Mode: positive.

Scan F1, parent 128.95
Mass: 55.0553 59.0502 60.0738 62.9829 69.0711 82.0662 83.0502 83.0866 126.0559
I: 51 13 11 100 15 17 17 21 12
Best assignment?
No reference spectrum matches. No formula scored well. Retention time: 40.1 min.

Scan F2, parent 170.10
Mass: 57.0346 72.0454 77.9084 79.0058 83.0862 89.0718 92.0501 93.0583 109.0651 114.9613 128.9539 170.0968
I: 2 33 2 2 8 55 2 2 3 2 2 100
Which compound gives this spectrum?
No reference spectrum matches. No formula scored well. Small ions: 83.0862 C6H11+. Retention time: 40.5 min.

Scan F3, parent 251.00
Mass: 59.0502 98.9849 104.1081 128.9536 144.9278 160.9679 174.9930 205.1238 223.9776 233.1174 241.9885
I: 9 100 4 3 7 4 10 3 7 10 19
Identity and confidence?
Likely inorganic or metal-containing ion. Confidence 0.80. Retention time: 40.6 min.

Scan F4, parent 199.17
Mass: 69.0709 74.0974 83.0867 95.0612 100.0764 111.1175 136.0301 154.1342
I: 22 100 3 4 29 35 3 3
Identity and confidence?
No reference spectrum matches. No formula scored well. Small ions: 111.1175 C8H15+, 69.0709 C5H9+. Retention time: 40.0 min.

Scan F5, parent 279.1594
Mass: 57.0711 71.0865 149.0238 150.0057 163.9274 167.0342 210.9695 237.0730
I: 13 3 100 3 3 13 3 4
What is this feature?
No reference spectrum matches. No formula scored well. Retention time: 40.2 min.

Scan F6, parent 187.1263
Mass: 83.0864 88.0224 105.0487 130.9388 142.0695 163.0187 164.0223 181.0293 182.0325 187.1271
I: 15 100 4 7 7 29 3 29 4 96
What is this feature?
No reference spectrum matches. No formula scored well. Small ions: 83.0864 C6H11+. Retention time: 40.5 min.

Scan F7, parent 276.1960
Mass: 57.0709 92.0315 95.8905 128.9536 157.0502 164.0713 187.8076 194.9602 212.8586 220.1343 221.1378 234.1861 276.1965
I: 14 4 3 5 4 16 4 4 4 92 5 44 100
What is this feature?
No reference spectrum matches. No formula scored well. Retention time: 40.7 min.

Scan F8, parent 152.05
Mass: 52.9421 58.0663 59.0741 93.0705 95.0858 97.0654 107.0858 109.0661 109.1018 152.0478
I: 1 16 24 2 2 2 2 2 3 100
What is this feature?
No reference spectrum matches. No formula scored well. Retention time: 40.2 min.

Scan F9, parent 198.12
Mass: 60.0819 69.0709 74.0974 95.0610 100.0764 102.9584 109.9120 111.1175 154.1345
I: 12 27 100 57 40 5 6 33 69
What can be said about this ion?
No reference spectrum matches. No formula scored well. Retention time: 40.3 min.

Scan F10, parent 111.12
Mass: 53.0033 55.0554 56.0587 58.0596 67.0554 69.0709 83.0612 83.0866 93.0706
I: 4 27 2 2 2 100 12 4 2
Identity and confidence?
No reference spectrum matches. No formula scored well. Retention time: 40.7 min.

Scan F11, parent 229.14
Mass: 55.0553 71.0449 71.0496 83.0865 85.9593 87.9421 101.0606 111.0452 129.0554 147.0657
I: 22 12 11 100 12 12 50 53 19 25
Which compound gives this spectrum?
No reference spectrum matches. No formula scored well. Retention time: 40.1 min.

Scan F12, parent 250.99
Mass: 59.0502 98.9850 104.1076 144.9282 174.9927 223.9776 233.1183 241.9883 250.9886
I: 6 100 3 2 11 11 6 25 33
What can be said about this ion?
Likely inorganic or metal-containing ion. Confidence 0.80. Retention time: 40.7 min.

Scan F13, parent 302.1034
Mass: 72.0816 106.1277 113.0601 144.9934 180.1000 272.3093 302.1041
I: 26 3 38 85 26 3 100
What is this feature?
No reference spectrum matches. No formula scored well. Small ions: 113.0601 C6H9O2+, 72.0816 C4H10N+. Retention time: 40.4 min.

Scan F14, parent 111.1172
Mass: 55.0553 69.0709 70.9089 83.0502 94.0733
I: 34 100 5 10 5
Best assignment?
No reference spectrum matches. No formula scored well. Small ions: 69.0709 C5H9+. Retention time: 39.9 min.

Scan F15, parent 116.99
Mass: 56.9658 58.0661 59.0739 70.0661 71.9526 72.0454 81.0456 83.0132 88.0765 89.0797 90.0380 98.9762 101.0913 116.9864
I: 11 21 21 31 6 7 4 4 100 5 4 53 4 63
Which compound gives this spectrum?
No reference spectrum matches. No formula scored well. Retention time: 40.1 min.

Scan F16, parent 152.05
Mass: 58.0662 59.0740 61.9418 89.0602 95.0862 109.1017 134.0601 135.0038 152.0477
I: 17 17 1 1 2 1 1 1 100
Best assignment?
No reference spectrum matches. No formula scored well. Small ions: 89.0602 C4H9O2+. Retention time: 40.6 min.

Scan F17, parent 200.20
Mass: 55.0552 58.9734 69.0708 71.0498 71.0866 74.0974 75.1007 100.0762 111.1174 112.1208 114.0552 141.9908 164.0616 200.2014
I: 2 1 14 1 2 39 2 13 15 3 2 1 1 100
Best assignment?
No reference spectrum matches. No formula scored well. Small ions: 111.1174 C8H15+, 100.0762 C5H10NO+, 74.0974 C4H12N+, 69.0708 C5H9+. Retention time: 40.7 min.

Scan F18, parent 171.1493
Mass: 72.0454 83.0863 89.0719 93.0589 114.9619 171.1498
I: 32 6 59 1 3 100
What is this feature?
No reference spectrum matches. No formula scored well. Small ions: 89.0719 C3H9N2O+, 83.0863 C6H11+, 72.0454 C3H6NO+. Retention time: 40.3 min.

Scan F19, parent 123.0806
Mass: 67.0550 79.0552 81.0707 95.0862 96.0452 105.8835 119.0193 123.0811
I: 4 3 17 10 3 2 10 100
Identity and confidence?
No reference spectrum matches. No formula scored well. Small ions: 95.0862 C7H11+, 81.0707 C6H9+, 79.0552 C6H7+, 67.0550 C5H7+. Retention time: 40.5 min.

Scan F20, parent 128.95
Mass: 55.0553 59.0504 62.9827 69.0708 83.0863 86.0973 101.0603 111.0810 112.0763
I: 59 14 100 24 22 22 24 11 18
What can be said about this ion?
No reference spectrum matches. No formula scored well. Retention time: 40.5 min.

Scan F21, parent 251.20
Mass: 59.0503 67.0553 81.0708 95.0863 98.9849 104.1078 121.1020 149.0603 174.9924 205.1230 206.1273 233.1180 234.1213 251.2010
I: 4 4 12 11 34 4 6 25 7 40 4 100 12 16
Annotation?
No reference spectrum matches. No formula scored well. Small ions: 121.1020 C9H13+, 95.0863 C7H11+, 81.0708 C6H9+. Retention time: 40.4 min.

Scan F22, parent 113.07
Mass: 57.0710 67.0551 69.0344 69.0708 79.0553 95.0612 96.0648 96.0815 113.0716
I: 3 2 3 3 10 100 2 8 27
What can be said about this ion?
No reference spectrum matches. No formula scored well. Small ions: 95.0612 C5H7N2+. Retention time: 40.5 min.

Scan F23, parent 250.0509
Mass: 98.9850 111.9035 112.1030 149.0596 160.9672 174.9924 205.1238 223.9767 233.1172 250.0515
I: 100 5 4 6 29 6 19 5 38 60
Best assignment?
Likely inorganic or metal-containing ion. This scan alone may not settle the call. Confidence 0.77. Retention time: 40.5 min.

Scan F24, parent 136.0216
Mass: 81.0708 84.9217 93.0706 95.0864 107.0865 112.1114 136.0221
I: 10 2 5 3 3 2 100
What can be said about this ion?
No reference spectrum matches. No formula scored well. Retention time: 40.1 min.

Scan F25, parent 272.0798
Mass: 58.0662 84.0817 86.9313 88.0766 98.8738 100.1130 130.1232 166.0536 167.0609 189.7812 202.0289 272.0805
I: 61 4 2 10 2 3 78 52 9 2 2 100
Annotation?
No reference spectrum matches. No formula scored well. Small ions: 130.1232 C7H16NO+, 88.0766 C4H10NO+, 84.0817 C5H10N+. Retention time: 40.4 min.

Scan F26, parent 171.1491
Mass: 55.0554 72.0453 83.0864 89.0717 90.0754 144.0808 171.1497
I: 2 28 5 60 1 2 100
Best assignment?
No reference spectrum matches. No formula scored well. Small ions: 89.0717 C3H9N2O+, 83.0864 C6H11+, 72.0453 C3H6NO+. Retention time: 40.6 min.

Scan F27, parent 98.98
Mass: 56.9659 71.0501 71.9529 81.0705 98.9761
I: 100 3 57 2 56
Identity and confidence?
Likely inorganic or metal-containing ion. Confidence 0.80. Retention time: 40.1 min.

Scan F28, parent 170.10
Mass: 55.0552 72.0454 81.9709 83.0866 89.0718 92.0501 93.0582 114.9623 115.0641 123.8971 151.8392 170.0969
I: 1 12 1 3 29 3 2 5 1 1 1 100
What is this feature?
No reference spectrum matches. No formula scored well. Small ions: 83.0866 C6H11+. Retention time: 40.2 min.

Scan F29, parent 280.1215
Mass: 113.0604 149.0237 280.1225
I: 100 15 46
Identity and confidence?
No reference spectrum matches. No formula scored well. Small ions: 113.0604 C6H9O2+. Retention time: 40.4 min.

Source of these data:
Organism: Burkholderia_sp
Instrument: Q Exactive
Preparation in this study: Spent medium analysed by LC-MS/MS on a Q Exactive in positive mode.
Strain: URHA0054
Method: Q Exactive, positive mode, LC-MS/MS
Treatment: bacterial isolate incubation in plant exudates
Material: spent medium
Project: Avena isolates exudates uptake
Accession: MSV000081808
